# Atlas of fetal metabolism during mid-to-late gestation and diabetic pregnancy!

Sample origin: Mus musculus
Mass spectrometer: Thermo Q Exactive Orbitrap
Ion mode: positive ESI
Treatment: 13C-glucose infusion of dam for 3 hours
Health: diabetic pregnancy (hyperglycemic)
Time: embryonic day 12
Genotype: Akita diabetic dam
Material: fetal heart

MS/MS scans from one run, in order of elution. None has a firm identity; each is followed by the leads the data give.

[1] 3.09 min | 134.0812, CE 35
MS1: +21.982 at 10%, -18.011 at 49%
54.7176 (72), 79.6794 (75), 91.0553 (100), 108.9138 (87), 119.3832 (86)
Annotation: Tentative composition C5H12NO3+. This scan alone may not settle the call. Some main peaks are unassigned, so the spectrum may be mixed.

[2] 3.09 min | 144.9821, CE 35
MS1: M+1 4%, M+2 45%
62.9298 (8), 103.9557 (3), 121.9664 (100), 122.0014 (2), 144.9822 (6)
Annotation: Likely inorganic or metal-containing ion.

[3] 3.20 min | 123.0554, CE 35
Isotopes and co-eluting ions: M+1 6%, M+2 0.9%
80.0501 (7, C5H6N+), 96.0449 (3, C5H6NO+), 100.0248 (1), 123.0555 (100, C6H7N2O+ precursor)
Annotation: Likely Nicotinamide, NC(=O)c1cccnc1 (C6H6N2O, [M+H]+). Likely class: Pyridines and derivatives.
Chance of each structure for C6H6N2O [M+H]+: Nicotinamide, NC(=O)c1cccnc1 (0.80) | Isonicotinamide, NC(=O)c1ccncc1 (0.08) | other (0.12)

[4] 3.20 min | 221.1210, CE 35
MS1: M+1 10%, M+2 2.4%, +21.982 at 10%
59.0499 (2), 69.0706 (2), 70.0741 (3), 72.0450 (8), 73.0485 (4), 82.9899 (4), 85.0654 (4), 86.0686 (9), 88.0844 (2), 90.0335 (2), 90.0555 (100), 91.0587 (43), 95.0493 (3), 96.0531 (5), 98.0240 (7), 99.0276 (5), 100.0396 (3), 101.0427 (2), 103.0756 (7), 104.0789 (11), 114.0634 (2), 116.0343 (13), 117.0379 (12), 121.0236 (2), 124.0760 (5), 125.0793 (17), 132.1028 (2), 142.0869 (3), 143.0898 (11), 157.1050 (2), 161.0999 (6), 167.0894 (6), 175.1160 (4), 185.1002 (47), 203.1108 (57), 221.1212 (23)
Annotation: Ion formula C9H18NO5+; adduct and structure open. The selected precursor is its M+1 isotope peak.

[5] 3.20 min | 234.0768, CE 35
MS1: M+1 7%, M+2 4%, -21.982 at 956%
85.0290 (16, C4H5O2+), 94.9823 (1), 112.0735 (16, C4H11NNaO+), 142.1030 (1), 144.9474 (2), 144.9930 (100, C3H6NaO3S+), 153.0903 (1), 155.0700 (2), 163.0033 (3), 173.0807 (3), 175.0872 (3), 186.0195 (1), 187.8831 (20), 201.8812 (1), 210.8984 (10), 217.1067 (4), 234.0764 (37, C7H17NNaO4S+ precursor)
Annotation: [M+Na]+ of C7H17NO4S; best candidate, uncertain: C[N+](C)(CCO)CCCS(=O)(=O)[O-]. Likely class: Organic sulfonic acids and derivatives.
Chance of each structure for C7H17NO4S [M+Na]+: C[N+](C)(CCO)CCCS(=O)(=O)[O-] (0.55) | other (0.45)

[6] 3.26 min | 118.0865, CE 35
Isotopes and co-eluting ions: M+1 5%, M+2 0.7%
71.4028 (23), 74.0608 (100, C3H8NO+), 94.7478 (24), 102.0553 (59, C4H8NO2+), 102.3643 (24)
Annotation: Ion formula C5H12NO2+; adduct and structure open.

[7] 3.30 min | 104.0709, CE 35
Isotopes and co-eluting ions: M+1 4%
57.0343 (14, C3H5O+), 58.0660 (10, C3H8N+), 75.0447 (5, C3H7O2+), 79.0495 (3), 86.0605 (100, C4H8NO+), 104.0709 (85, C4H10NO2+ precursor)
Annotation: [M+H]+ of C4H9NO2; a weak lead is 3-aminoisobutanoic acid, CC(CN)C(=O)O or something close to it.
Chance of each structure for C4H9NO2 [M+H]+: 3-aminoisobutanoic acid, CC(CN)C(=O)O (0.40) | other (0.60)

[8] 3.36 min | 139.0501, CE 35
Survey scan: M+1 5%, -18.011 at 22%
56.9656 (2), 93.0452 (3), 112.0396 (1), 121.0075 (1), 121.0398 (100, C6H5N2O+), 121.0762 (2), 139.0500 (13, C6H7N2O2+ precursor)
Annotation: Likely Urocanic acid, O=C(O)C=Cc1cnc[nH]1 or a close isomer (C6H6N2O2, [M+H]+).
Chance of each structure for C6H6N2O2 [M+H]+: Urocanic acid, O=C(O)C=Cc1cnc[nH]1 (0.39) | other (0.61)

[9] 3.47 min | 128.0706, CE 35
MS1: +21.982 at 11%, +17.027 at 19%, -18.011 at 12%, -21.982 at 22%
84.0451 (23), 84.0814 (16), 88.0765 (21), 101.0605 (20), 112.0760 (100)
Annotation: Tentative composition C6H10NO2+.

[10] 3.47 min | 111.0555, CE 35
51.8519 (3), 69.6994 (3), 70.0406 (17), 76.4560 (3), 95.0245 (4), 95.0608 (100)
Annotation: Tentative composition C5H7N2O+.

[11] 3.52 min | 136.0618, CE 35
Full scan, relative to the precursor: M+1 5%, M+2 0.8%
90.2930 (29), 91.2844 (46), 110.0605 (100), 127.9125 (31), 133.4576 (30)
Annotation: Ion formula C5H6N5+; adduct and structure open. This scan alone may not settle the call. Some main peaks are unassigned, so the spectrum may be mixed.

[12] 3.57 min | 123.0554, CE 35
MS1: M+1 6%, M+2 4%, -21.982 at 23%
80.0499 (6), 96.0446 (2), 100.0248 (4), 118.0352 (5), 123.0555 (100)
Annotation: Likely Nicotinamide, NC(=O)c1cccnc1 or a close isomer (C6H6N2O, [M+H]+).

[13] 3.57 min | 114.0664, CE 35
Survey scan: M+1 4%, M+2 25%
68.0502 (4), 69.0706 (2), 72.0452 (9, C3H6NO+), 79.0548 (2), 86.0607 (4), 86.0717 (11, C3H8N3+), 96.0814 (3), 104.0822 (3), 114.0665 (100, C4H8N3O+ precursor)
Annotation: [M+H]+ of C4H7N3O; a weak lead is Creatinine, CN1CC(=O)NC1=N or something close to it.
Chance of each structure: Creatinine, CN1CC(=O)NC1=N as [M+H]+ (0.26) | Creatine, CN(CC(=O)O)C(=N)N as [M+H-H2O]+ (0.07) | other (0.67)

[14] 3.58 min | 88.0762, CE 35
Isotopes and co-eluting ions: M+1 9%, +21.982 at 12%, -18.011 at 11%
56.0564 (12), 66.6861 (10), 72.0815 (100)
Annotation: Tentative composition C4H10NO+.

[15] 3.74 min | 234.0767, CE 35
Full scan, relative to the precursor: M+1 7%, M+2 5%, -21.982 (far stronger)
85.0291 (5, C4H5O2+), 89.9513 (1), 111.0444 (2), 112.0735 (16, C4H11NNaO+), 142.1034 (2), 144.9476 (2), 144.9929 (100, C3H6NaO3S+), 155.0701 (1), 163.0037 (4), 173.0813 (4), 181.0859 (2), 186.0195 (1), 187.8828 (12), 193.0932 (1), 207.1163 (1), 210.8990 (5), 217.1071 (4), 234.0765 (34, C7H17NNaO4S+ precursor)
Annotation: C7H17NNaO4S+; most likely C7H17NO4S as [M+Na]+. No structure assigned. Likely class: Organic sulfonic acids and derivatives.
Chance of each structure for C7H17NO4S [M+Na]+: C[N+](C)(CCO)CCCS(=O)(=O)[O-] (0.33) | other (0.67)

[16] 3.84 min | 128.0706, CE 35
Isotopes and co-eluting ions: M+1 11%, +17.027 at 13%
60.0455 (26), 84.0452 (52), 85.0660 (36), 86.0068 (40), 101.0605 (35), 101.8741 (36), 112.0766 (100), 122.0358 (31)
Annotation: Ion formula C6H10NO2+; adduct and structure open. This scan alone may not settle the call.
